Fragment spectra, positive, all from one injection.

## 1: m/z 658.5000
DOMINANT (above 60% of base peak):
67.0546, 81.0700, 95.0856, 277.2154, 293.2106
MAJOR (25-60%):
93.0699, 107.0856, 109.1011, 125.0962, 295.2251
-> By mass alone: 95.0856 C7H11+, 81.0700 C6H9+, 67.0546 C5H7+. Ranked ion formulas (unconfirmed): C40H68NO6+ (score 0.16, explains 100%). Retention 314 s.

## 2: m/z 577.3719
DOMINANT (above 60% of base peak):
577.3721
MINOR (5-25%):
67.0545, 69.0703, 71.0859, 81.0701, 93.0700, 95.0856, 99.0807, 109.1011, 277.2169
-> By mass alone: 109.1011 C8H13+, 95.0856 C7H11+, 81.0701 C6H9+. Ranked ion formulas (unconfirmed): C33H53O8+ (score 0.72, explains 100%); C28H53N2O10+ (score 0.10, explains 100%). Top candidate: [M+H]+ of C33H52O8. Retention 315 s.

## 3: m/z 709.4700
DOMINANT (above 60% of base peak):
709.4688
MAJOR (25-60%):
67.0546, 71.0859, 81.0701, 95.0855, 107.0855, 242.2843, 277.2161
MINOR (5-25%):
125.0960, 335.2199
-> By mass alone: 95.0855 C7H11+, 81.0701 C6H9+, 67.0546 C5H7+. Retention 317 s.

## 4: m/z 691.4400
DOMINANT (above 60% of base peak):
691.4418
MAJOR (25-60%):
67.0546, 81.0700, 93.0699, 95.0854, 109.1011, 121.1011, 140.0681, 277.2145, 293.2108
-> By mass alone: 95.0854 C7H11+, 81.0700 C6H9+, 67.0546 C5H7+. Ranked ion formulas (unconfirmed): C39H63O10+ (score 0.22, explains 95%). Retention 318 s.

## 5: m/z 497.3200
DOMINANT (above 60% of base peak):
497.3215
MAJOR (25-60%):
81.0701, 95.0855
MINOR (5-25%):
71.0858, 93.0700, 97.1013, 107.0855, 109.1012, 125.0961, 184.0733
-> By mass alone: 95.0855 C7H11+, 93.0700 C7H9+, 81.0701 C6H9+. Retention 319 s.

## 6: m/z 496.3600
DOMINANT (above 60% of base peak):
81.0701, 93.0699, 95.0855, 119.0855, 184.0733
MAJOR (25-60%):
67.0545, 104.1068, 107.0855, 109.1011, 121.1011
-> By mass alone: 95.0855 C7H11+, 93.0699 C7H9+, 81.0701 C6H9+. Retention 321 s.

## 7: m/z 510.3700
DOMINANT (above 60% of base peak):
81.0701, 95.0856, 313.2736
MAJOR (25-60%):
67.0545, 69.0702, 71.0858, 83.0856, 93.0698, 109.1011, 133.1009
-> Tentative composition C29H53NO4P+. Retention 321 s.

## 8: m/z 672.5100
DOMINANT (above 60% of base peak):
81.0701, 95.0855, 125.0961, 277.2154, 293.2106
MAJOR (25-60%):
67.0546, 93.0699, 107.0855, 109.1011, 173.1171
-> By mass alone: 95.0855 C7H11+, 81.0701 C6H9+, 67.0546 C5H7+. Ranked ion formulas (unconfirmed): C41H71NO4P+ (score 0.15, explains 100%). Retention 322 s.

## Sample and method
Source: Mus musculus
MS platform: Q Exactive
Preparation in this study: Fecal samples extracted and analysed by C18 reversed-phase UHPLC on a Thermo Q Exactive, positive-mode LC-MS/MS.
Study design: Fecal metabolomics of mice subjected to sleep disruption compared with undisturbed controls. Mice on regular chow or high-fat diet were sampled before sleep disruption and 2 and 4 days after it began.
Material: feces
Latitude and longitude as deposited: 42.06 N, 87.67 W
Medium: regular chow diet
Strain: C57BL/6N
Time: before sleep disruption
Method: C18 RP UHPLC, Q Exactive, positive mode
Treatment: sleep disruption
Data set: ONR MouseStudy
